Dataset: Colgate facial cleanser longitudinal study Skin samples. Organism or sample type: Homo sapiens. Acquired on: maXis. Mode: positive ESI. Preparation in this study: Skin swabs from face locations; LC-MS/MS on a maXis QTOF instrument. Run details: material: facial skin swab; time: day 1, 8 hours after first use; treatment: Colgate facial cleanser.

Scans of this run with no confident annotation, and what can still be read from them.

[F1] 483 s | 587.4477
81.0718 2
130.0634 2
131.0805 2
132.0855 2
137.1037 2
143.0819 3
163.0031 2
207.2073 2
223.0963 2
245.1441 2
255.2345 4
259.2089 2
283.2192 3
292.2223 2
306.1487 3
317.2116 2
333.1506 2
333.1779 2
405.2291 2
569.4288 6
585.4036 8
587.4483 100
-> Small ions: 131.0805 C5H11N2O2+.

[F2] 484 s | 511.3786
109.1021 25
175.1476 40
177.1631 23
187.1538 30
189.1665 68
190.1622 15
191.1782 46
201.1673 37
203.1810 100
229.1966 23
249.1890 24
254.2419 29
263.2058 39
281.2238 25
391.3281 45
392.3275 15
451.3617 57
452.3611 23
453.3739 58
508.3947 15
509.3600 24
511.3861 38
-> Composition C33H51O4+; not identified further.

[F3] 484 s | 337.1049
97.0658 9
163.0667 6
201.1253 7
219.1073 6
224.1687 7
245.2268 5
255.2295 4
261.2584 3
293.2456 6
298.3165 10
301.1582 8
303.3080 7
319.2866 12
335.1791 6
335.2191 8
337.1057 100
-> Ion formula probably C18H18NaO5+. This scan alone may not settle the call.

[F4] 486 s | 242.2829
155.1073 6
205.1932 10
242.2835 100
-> Ion formula probably C16H36N+. This scan alone may not settle the call.

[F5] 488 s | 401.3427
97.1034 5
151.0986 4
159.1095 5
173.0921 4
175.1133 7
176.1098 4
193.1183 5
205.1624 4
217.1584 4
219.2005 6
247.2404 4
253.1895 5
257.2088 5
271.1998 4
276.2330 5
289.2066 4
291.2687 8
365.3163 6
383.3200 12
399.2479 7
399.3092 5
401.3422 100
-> Composition C27H45O2+; not identified further. This scan alone may not settle the call.

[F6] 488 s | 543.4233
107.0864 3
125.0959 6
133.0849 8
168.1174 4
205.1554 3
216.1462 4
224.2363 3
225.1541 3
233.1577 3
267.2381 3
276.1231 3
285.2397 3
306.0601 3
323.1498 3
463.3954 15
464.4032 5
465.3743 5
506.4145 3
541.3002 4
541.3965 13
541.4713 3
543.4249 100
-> Precursor loses C6H6 to 465.3743. Small ions: 107.0864 C8H11+.

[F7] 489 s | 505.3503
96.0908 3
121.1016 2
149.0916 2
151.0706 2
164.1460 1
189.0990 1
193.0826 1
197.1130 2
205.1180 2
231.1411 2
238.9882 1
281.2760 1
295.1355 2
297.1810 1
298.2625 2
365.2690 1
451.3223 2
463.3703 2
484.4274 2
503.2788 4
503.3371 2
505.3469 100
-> Ion formula probably C30H49O6+. This scan alone may not settle the call.

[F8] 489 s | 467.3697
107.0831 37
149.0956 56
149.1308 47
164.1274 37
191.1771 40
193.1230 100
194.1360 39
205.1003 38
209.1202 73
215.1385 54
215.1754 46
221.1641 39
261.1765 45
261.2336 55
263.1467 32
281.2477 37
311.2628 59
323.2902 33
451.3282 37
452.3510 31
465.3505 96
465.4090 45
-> Small ions: 164.1274 C7H18NO3+.

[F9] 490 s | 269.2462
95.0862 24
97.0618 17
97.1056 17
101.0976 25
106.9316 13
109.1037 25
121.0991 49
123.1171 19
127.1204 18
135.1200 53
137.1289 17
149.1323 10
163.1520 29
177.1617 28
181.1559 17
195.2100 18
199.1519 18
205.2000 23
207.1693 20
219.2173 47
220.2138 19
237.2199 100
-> Precursor loses CH4O to 237.2199. Small ions: 123.1171 C9H15+, 95.0862 C7H11+.

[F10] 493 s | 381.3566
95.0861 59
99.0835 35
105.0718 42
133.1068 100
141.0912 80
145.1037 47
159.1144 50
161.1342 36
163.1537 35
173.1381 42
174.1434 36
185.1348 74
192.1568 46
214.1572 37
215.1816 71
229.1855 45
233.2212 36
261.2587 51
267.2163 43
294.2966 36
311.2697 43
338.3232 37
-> Small ions: 173.1381 C7H17N4O+, 163.1537 C6H19N4O+, 95.0861 C7H11+.

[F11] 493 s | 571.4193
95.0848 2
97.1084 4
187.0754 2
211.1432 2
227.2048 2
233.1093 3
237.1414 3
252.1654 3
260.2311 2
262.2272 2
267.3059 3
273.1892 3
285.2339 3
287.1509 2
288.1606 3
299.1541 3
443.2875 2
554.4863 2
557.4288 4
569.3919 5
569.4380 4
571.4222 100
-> Ion formula probably C30H60NaO8+. This ion alone may not settle the call.

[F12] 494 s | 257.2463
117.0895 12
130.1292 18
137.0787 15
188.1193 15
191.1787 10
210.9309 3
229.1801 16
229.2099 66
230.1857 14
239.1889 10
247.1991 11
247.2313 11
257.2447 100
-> Ion formula probably C16H33O2+.

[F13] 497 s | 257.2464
81.0653 7
83.0827 7
133.1010 8
187.1707 7
229.2168 100 C14H29O2+
230.2245 22
232.1335 3
239.1538 7
247.2204 4
248.2419 6
257.2486 96 precursor
-> [M+H]+ of C16H32O2; a weak lead is Ethyl myristate, CCCCCCCCCCCCCC(=O)OCC or something close to it.
Ranked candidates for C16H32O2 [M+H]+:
Ethyl myristate, CCCCCCCCCCCCCC(=O)OCC 65%
other 35%

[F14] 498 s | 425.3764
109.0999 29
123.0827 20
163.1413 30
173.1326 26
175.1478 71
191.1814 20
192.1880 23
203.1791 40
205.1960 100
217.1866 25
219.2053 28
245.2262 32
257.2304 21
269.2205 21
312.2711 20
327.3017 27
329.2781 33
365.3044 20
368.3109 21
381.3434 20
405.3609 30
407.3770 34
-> Ion formula probably C30H49O+.

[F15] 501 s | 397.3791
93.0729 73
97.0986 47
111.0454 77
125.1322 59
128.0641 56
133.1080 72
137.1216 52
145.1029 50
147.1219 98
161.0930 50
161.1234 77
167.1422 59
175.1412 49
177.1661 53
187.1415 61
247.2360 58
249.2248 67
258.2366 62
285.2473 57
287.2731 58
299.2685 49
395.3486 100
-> Ion formula probably C29H49+. This scan alone may not settle the call. Some main peaks are unassigned, so the spectrum may be mixed.

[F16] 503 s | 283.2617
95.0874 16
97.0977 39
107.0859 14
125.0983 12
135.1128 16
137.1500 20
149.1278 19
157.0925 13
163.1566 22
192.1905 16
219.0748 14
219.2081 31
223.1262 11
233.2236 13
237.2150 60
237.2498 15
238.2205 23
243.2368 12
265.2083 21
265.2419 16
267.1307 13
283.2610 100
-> Ion formula probably C18H35O2+. Some main peaks are unassigned, so the spectrum may be mixed.

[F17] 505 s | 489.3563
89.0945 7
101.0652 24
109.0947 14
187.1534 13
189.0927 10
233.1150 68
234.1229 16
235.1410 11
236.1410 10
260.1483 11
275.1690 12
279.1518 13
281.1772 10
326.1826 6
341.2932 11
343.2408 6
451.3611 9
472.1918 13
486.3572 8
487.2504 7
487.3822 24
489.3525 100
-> Ion formula probably C30H49O5+.

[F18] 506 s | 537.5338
89.0633 5
131.1098 12
175.1430 6 C8H19N2O2+
191.1091 5
254.2474 5 C16H32NO+
260.2027 4
281.2954 17 C18H37N2+
282.2784 100 C18H36NO+
283.2901 30
290.2786 5
295.1418 5
299.3048 14 C18H39N2O+
300.3027 5
308.2914 4
311.3087 6
355.1180 5
359.2283 5
518.4676 4
535.3916 7
535.4567 6
535.4815 6
537.5312 66 precursor
-> Ion formula probably C34H69N2O2+.
Ranked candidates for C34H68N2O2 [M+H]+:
N-[2-(hexadecanoylamino)ethyl]hexadecanamide, CCCCCCCCCCCCCCCC(=O)NCCNC(=O)CCCCCCCCCCCCCCC 29%
2-hexyl-N-[2-(2-hexyldecanoylamino)ethyl]decanamide, CCCCCCCCC(CCCCCC)C(=O)NCCNC(=O)C(CCCCCC)CCCCCCCC 4%
other 67%

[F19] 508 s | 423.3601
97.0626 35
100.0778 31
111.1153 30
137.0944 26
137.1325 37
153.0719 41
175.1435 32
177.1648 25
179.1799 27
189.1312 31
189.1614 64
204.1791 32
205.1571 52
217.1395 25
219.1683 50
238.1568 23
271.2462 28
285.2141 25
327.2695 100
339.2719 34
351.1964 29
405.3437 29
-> Ion formula probably C30H47O+. Some main peaks are unassigned, so the spectrum may be mixed.

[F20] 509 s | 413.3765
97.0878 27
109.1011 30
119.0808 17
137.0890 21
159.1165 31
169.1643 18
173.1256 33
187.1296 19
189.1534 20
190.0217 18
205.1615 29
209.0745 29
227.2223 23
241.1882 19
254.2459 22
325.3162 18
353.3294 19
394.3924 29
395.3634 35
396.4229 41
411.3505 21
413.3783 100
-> Ion formula probably C29H49O+. Some main peaks are unassigned, so the spectrum may be mixed.

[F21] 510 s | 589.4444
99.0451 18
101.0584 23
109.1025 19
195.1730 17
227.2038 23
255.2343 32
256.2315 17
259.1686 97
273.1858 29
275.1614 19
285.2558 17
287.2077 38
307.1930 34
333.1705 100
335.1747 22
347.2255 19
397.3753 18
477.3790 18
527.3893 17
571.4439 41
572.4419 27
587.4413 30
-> Ion formula probably C36H61O6+.

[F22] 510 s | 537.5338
103.9149 7
107.0840 9
117.0914 18 C6H13O2+
151.1164 6
164.1159 8
173.1563 20
177.0951 8
210.1474 7 C12H20NO2+
227.2403 9
234.1860 7 C15H24NO+
254.2536 18
281.2995 23
282.2805 100 C18H36NO+
283.2855 40
285.2785 9 C18H37O2+
291.2061 8
299.3066 17 C18H39N2O+
308.2956 8 C20H38NO+
535.4174 15
535.4553 10
535.4865 16
537.5368 45 precursor
-> Ion formula probably C34H69N2O2+.
Ranked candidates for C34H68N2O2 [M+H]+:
N-[2-(hexadecanoylamino)ethyl]hexadecanamide, CCCCCCCCCCCCCCCC(=O)NCCNC(=O)CCCCCCCCCCCCCCC 20%
2-hexyl-N-[2-(2-hexyldecanoylamino)ethyl]decanamide, CCCCCCCCC(CCCCCC)C(=O)NCCNC(=O)C(CCCCCC)CCCCCCCC 4%
other 76%
